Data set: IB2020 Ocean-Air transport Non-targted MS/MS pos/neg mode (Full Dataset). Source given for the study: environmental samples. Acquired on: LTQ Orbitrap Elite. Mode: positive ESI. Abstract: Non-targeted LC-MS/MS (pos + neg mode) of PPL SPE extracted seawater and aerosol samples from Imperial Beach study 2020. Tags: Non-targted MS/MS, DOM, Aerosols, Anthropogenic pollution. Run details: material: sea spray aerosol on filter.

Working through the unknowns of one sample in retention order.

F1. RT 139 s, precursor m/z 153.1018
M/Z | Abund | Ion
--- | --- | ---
84.0438 | 0.011 | C4H6NO+ (C4H7N lost)
93.0693 | 0.008 | C7H9+ (CH4N2O lost)
95.0485 | 0.013 | C6H7O+ (C2H6N2 lost)
97.0640 | 0.006 | C6H9O+ (C2H4N2 lost)
107.0487 | 0.012 | C7H7O+ (CH6N2 lost)
107.0850 | 0.014 | 
109.0641 | 0.006 | C7H9O+ (CH4N2 lost)
111.0436 | 0.013 | 
111.0800 | 0.012 | C7H11O+ (CH2N2 lost)
123.0912 | 0.027 | C7H11N2+ (CH2O lost)
125.0593 | 0.026 | 
125.0957 | 0.009 | 
135.0432 | 0.011 | 
135.0794 | 0.017 | 
135.0904 | 0.064 | C8H11N2+ (H2O lost)
153.1015 | 1.000 | C8H13N2O+ (precursor)
Annotation: Ion C8H13N2O+, likely [M+H]+ of C8H12N2O; structure open.

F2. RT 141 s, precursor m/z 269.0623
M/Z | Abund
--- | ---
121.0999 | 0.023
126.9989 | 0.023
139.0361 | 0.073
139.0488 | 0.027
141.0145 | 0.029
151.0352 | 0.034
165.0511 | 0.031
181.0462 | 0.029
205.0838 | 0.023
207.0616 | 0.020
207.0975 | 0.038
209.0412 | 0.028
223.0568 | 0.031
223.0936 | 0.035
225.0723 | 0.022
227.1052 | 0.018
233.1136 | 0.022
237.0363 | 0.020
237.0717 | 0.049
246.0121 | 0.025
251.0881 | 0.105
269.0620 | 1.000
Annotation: Ion C10H14NaO7+, likely [M+Na]+ of C10H14O7; structure open.

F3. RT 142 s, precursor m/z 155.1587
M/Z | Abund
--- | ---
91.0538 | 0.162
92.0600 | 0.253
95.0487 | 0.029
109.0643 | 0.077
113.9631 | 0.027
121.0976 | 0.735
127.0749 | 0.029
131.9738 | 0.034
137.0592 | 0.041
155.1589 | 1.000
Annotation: Unassigned.

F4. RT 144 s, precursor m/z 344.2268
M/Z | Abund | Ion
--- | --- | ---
68.1001 | 0.053 | 
68.8969 | 0.053 | 
78.0354 | 0.054 | 
86.9085 | 0.054 | 
87.0435 | 1.000 | C4H7O2+
115.0552 | 0.051 | 
129.0226 | 0.053 | 
131.0693 | 0.185 | C6H11O3+
157.0842 | 0.123 | 
175.0959 | 0.500 | C8H15O4+ (C6H19NO4 lost)
281.9906 | 0.055 | 
301.2926 | 0.056 | 
302.9313 | 0.079 | 
313.2718 | 0.060 | 
326.0877 | 0.061 | 
326.6503 | 0.056 | 
331.8484 | 0.055 | 
Annotation: [M+NH4]+ of C14H30O8, probably heptaethylene glycol, OCCOCCOCCOCCOCCOCCOCCO. Class: Organooxygen compounds. A better scan would help confirm this.
Chance of each structure for C14H30O8 [M+NH4]+: heptaethylene glycol, OCCOCCOCCOCCOCCOCCOCCO, p=0.85; other, p=0.15

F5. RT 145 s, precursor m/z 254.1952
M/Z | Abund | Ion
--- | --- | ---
55.9798 | 0.094 | 
59.0244 | 0.086 | 
61.8853 | 0.078 | 
72.9519 | 0.100 | 
89.0590 | 0.170 | C4H9O2+ (C7H19NO3 lost)
103.0748 | 0.345 | C5H11O2+ (C6H17NO3 lost)
133.0853 | 0.257 | C6H13O3+ (C5H15NO2 lost)
147.1004 | 0.113 | 
183.9249 | 0.107 | 
209.1374 | 1.000 | C9H21O5+ (C2H7N lost)
236.0922 | 0.227 | 
236.1273 | 0.359 | 
236.1644 | 0.227 | 
Annotation: Ion C11H28NO5+, likely [M+NH4]+ of C11H24O5; structure open. Class: Organooxygen compounds.
Chance of each structure for C11H24O5 [M+NH4]+: 1-[2-[2-(2-ethoxyethoxy)ethoxy]ethoxy]-2-methoxyethane, CCOCCOCCOCCOCCOC, p=0.15; other, p=0.85

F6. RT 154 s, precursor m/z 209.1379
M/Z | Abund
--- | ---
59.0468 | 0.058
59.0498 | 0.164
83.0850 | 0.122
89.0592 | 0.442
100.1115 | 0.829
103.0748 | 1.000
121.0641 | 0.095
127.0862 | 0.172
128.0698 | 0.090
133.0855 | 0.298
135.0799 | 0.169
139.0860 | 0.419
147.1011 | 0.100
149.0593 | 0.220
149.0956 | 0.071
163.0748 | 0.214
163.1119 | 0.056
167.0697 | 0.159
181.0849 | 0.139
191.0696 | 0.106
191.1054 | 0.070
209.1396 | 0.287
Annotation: [M+H]+ of C9H20O5; best candidate, uncertain: COCCOCCOCCOCCO.

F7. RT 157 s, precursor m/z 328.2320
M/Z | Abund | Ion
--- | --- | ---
89.0592 | 0.694 | C4H9O2+
107.0697 | 0.062 | C4H11O3+
133.0854 | 1.000 | C6H13O3+ (C8H21NO4 lost)
151.0959 | 0.047 | C6H15O4+ (C8H19NO3 lost)
177.1115 | 0.312 | C8H17O4+ (C6H17NO3 lost)
195.1220 | 0.085 | C8H19O5+ (C6H15NO2 lost)
239.1481 | 0.104 | C10H23O6+ (C4H11NO lost)
283.1741 | 0.898 | C12H27O7+ (C2H7N lost)
284.1779 | 0.045 | 
Annotation: [M+NH4]+ of C14H30O7; best candidate, uncertain: CCOCCOCCOCCOCCOCCOCCO.
Chance of each structure for C14H30O7 [M+NH4]+: CCOCCOCCOCCOCCOCCOCCO, p=0.63; other, p=0.37

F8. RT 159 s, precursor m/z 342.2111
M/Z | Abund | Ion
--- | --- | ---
87.0434 | 0.202 | C4H7O2+
89.0592 | 0.662 | C4H9O2+
103.0385 | 1.000 | C4H7O3+
103.0745 | 0.067 | C5H11O2+
107.0700 | 0.107 | C4H11O3+
121.0489 | 0.045 | C4H9O4+
131.0697 | 0.405 | C6H11O3+
133.0854 | 0.727 | C6H13O3+
147.0648 | 0.271 | C6H11O4+ (C8H21NO4 lost)
163.0960 | 0.266 | C7H15O4+ (C7H17NO4 lost)
165.1111 | 0.088 | C7H17O4+ (C7H15NO4 lost)
175.0959 | 0.371 | C8H15O4+ (C6H17NO4 lost)
177.1115 | 0.415 | C8H17O4+ (C6H15NO4 lost)
191.0907 | 0.143 | 
195.1227 | 0.098 | C8H19O5+ (C6H13NO3 lost)
207.1217 | 0.107 | C9H19O5+ (C5H13NO3 lost)
235.1164 | 0.086 | 
239.1475 | 0.062 | C10H23O6+ (C4H9NO2 lost)
251.1481 | 0.227 | C11H23O6+ (C3H9NO2 lost)
269.1589 | 0.280 | C11H25O7+ (C3H7NO lost)
279.1428 | 0.096 | C12H23O7+ (C2H9NO lost)
297.1535 | 0.669 | C12H25O8+ (C2H7N lost)
Annotation: Tentatively CCOC(=O)COCCOCCOCCOCCOCCO or a related isomer (C14H28O8, [M+NH4]+).
Chance of each structure for C14H28O8 [M+NH4]+: CCOC(=O)COCCOCCOCCOCCOCCO, p=0.42; other, p=0.58

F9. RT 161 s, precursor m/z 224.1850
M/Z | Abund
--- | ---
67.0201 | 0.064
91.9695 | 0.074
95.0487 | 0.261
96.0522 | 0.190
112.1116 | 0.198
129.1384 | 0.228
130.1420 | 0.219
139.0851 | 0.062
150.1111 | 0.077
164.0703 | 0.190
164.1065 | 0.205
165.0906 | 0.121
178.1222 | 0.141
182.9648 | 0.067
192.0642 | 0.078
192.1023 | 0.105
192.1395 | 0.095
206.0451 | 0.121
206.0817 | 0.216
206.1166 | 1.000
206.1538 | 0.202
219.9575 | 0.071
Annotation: By mass alone: 129.1384 C7H17N2+.

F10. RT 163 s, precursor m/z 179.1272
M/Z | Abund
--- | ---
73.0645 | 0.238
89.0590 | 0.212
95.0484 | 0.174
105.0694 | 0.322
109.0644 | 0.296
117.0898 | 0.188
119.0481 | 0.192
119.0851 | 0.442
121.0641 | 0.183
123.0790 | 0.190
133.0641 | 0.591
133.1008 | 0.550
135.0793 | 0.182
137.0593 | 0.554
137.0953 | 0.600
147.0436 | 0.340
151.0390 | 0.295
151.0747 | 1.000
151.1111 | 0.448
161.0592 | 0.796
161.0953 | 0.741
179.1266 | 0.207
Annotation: Composition C8H19O4+; not identified further.

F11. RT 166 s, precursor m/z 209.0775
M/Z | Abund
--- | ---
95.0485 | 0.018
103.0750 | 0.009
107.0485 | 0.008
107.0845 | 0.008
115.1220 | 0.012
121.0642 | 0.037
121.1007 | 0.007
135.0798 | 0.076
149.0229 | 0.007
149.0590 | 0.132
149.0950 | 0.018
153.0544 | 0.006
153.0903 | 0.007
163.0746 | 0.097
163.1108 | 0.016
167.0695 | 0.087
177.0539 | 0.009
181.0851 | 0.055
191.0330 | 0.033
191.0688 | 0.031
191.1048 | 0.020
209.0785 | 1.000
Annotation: By mass alone: 103.0750 C5H11O2+, 95.0485 C6H7O+.

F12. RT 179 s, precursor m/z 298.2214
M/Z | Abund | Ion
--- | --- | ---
59.0497 | 0.067 | C3H7O+
89.0591 | 0.311 | C4H9O2+
103.0748 | 0.649 | C5H11O2+ (C8H21NO4 lost)
133.0854 | 0.518 | C6H13O3+ (C7H19NO3 lost)
147.1010 | 0.380 | C7H15O3+ (C6H17NO3 lost)
149.0232 | 0.065 | 
150.0266 | 0.056 | 
154.0855 | 0.058 | C8H12NO2+ (C5H20O4 lost)
165.1119 | 0.059 | C7H17O4+ (C6H15NO2 lost)
177.1117 | 0.127 | 
195.1211 | 0.038 | 
209.1389 | 0.056 | 
224.1650 | 0.048 | 
228.0501 | 0.038 | 
253.1639 | 1.000 | C11H25O6+ (C2H7N lost)
253.8655 | 0.039 | 
263.9798 | 0.038 | 
280.0848 | 0.066 | 
280.1190 | 0.079 | 
280.1559 | 0.035 | 
280.1905 | 0.099 | 
298.2255 | 0.045 | 
Annotation: Ion formula probably C13H32NO6+.

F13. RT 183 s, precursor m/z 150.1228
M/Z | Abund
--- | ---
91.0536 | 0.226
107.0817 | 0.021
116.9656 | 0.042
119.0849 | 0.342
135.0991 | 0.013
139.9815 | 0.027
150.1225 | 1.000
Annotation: Reads as inorganic or metal-containing ion. A better scan would help confirm this.

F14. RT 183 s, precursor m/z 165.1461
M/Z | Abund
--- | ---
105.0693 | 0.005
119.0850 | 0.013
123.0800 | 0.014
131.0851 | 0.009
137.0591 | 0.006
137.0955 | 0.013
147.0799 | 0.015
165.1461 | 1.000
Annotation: Ion formula probably C11H18N+. The selected precursor is its M+1 isotope peak.

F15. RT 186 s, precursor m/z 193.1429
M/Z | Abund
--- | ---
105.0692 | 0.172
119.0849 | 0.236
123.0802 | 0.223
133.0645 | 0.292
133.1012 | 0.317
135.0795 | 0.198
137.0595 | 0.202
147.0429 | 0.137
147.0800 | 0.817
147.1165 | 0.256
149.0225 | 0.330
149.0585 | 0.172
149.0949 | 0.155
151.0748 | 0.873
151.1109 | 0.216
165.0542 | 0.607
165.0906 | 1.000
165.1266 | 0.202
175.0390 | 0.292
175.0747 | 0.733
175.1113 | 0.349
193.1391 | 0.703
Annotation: Unassigned.

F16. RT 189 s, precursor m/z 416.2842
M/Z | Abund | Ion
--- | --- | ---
87.0436 | 0.034 | 
89.0592 | 0.723 | C4H9O2+
107.0698 | 0.064 | C4H11O3+
133.0854 | 1.000 | C6H13O3+
177.1114 | 0.300 | C8H17O4+
221.1373 | 0.040 | 
239.1477 | 0.038 | 
283.1734 | 0.050 | C12H27O7+ (C6H15NO2 lost)
327.1994 | 0.055 | C14H31O8+ (C4H11NO lost)
371.2260 | 0.229 | C16H35O9+ (C2H7N lost)
Annotation: Ion C18H42NO9+, likely [M+NH4]+ of C18H38O9; structure open.
Chance of each structure for C18H38O9 [M+NH4]+: 3,6,9,12,15,18,21,24-octaoxahexacosan-1-ol, CCOCCOCCOCCOCCOCCOCCOCCOCCO, p=0.41; other, p=0.59

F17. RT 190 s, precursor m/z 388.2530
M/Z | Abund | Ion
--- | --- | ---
87.0434 | 0.033 | 
89.0591 | 0.768 | C4H9O2+
107.0697 | 0.075 | C4H11O3+
133.0853 | 1.000 | C6H13O3+
177.1114 | 0.281 | C8H17O4+
283.1740 | 0.034 | 
327.1996 | 0.039 | 
371.2258 | 0.120 | C16H35O9+ (NH3 lost)
Annotation: [M+NH4]+ of C16H34O9, probably Octaethylene glycol, OCCOCCOCCOCCOCCOCCOCCOCCO.
Chance of each structure for C16H34O9 [M+NH4]+: Octaethylene glycol, OCCOCCOCCOCCOCCOCCOCCOCCO, p=0.89; other, p=0.11

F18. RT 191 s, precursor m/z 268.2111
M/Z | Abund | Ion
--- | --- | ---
73.0653 | 0.126 | C4H9O+ (C8H21NO4 lost)
86.0602 | 0.149 | 
87.0436 | 0.269 | C4H7O2+ (C8H23NO3 lost)
89.0592 | 0.480 | C4H9O2+ (C8H21NO3 lost)
117.0904 | 0.466 | C6H13O2+ (C6H17NO3 lost)
131.0701 | 0.307 | C6H11O3+ (C6H19NO2 lost)
133.0855 | 0.579 | C6H13O3+ (C6H17NO2 lost)
149.0233 | 0.123 | 
150.0269 | 0.150 | 
151.0753 | 0.077 | 
161.1173 | 0.091 | 
165.1121 | 0.079 | C7H17O4+ (C5H13NO lost)
168.1021 | 0.140 | 
168.1376 | 0.456 | C10H18NO+ (C2H12O4 lost)
175.0956 | 0.192 | 
177.1114 | 0.227 | 
186.1125 | 0.111 | 
223.1533 | 1.000 | C10H23O5+ (C2H7N lost)
224.2003 | 0.154 | 
250.0731 | 0.108 | 
250.1072 | 0.183 | 
250.1780 | 0.389 | 
Annotation: Ion formula probably C12H30NO5+.

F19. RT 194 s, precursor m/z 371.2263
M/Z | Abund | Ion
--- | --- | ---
87.0435 | 0.040 | C4H7O2+
89.0592 | 1.000 | C4H9O2+
107.0698 | 0.087 | C4H11O3+
133.0854 | 0.873 | C6H13O3+
177.1116 | 0.150 | C8H17O4+ (C8H18O5 lost)
Annotation: [M+H]+ of C16H34O9; best candidate, uncertain: Octaethylene glycol, OCCOCCOCCOCCOCCOCCOCCOCCO. Class: Organooxygen compounds.
Chance of each structure for C16H34O9 [M+H]+: Octaethylene glycol, OCCOCCOCCOCCOCCOCCOCCOCCO, p=0.57; other, p=0.43

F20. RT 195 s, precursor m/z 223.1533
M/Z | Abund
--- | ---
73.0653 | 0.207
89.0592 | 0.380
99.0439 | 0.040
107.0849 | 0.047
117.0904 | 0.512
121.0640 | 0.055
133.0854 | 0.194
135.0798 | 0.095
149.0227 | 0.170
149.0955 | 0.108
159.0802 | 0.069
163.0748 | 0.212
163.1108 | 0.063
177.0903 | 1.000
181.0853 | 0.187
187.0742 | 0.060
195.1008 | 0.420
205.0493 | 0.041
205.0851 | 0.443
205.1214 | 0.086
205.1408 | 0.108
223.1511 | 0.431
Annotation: Composition C10H23O5+; not identified further.

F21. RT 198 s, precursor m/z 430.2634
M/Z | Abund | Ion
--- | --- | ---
52.9142 | 0.054 | 
78.9633 | 0.074 | 
87.0436 | 0.379 | C4H7O2+
89.0592 | 0.632 | C4H9O2+
91.9080 | 0.056 | 
95.9755 | 0.055 | 
97.0889 | 0.054 | 
99.0216 | 0.055 | 
100.1115 | 0.055 | 
103.0386 | 1.000 | C4H7O3+
103.0745 | 0.060 | C5H11O2+
131.0697 | 0.279 | C6H11O3+
133.0855 | 0.960 | C6H13O3+
147.0644 | 0.212 | C6H11O4+
162.9914 | 0.064 | 
163.0950 | 0.122 | C7H15O4+
175.0949 | 0.240 | C8H15O4+
177.1113 | 0.213 | C8H17O4+
191.0903 | 0.070 | C8H15O5+
207.1217 | 0.095 | C9H19O5+
243.7548 | 0.064 | 
385.2024 | 0.067 | 
Annotation: [M+NH4]+ of C18H36O10; best candidate, uncertain: CCOC(=O)COCCOCCOCCOCCOCCOCCOCCO.
Chance of each structure for C18H36O10 [M+NH4]+: CCOC(=O)COCCOCCOCCOCCOCCOCCOCCO, p=0.68; COC(=O)CCOCCOCCOCCOCCOCCOCCOCCO, p=0.05; other, p=0.27

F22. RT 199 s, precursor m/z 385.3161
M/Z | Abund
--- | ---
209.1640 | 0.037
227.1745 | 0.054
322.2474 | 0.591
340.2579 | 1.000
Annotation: Candidate ion formulas, none certain: C20H41N4O3+, score 0.58. If right, neutral C20H40N4O3, [M+H]+. Assuming C20H41N4O3+: fragments: 340.2579 C18H34N3O3+, 322.2474 C18H32N3O2+, 227.1745 C12H23N2O2+. Losses from the precursor: C2H7N to 340.2579.
